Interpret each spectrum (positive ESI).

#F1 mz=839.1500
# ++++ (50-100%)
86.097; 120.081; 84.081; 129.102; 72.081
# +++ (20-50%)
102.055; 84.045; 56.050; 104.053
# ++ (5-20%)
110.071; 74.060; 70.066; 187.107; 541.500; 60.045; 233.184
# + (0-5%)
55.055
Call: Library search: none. Formula: undetermined. Low-mass fragments fit 129.102 C6H13N2O+, 120.081 C8H10N+, 110.071 C5H8N3+, 102.055 C4H8NO2+, 86.097 C5H12N+, 84.081 C5H10N+, 84.045 C4H6NO+, 74.060 C3H8NO+, 72.081 C4H10N+, 70.066 C4H8N+, 60.045 C2H6NO+, 56.050 C3H6N+. It comes off at 4.6 min.

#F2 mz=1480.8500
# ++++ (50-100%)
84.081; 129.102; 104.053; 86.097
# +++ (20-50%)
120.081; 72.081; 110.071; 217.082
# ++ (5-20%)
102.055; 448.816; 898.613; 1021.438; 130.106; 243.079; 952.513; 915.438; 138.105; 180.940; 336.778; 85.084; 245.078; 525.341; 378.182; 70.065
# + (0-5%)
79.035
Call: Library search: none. Formula: undetermined. Low-mass fragments fit 129.102 C6H13N2O+, 120.081 C8H10N+, 110.071 C5H8N3+, 102.055 C4H8NO2+, 86.097 C5H12N+, 84.081 C5H10N+, 72.081 C4H10N+, 70.065 C4H8N+. It comes off at 4.6 min.

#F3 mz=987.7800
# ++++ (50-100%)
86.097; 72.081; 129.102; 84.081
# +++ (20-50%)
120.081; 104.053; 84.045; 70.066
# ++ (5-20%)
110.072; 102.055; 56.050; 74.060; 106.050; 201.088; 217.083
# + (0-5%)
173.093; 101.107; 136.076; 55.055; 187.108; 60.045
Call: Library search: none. Formula: undetermined. Low-mass fragments fit 129.102 C6H13N2O+, 120.081 C8H10N+, 110.072 C5H8N3+, 106.050 C3H8NO3+, 102.055 C4H8NO2+, 86.097 C5H12N+, 84.081 C5H10N+, 84.045 C4H6NO+, 74.060 C3H8NO+, 72.081 C4H10N+, 70.066 C4H8N+, 56.050 C3H6N+. It comes off at 5.0 min.

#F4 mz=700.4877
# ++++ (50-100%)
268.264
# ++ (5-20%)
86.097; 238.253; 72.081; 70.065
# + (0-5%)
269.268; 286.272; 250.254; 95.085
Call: Tentatively the lipid PC 28:0 (C36H72NO8P, [M+Na]+). Estimated probability 0.57. It comes off at 5.5 min.
Annotated peaks: m/z 70.065 C4H8N+ | m/z 72.081 C4H10N+ | m/z 86.097 C5H12N+ | m/z 95.085 C7H11+ | m/z 238.253 C16H32N+ | m/z 250.254 C17H32N+ | m/z 268.264 C17H34NO+

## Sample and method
Organism: Mus musculus
Acquired on: Q Exactive
Preparation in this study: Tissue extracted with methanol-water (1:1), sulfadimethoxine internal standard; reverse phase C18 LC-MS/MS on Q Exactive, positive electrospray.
Extract: methanol-water (1:1)
Method: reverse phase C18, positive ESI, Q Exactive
Study: ABX 3D Mouse Plates 1-16
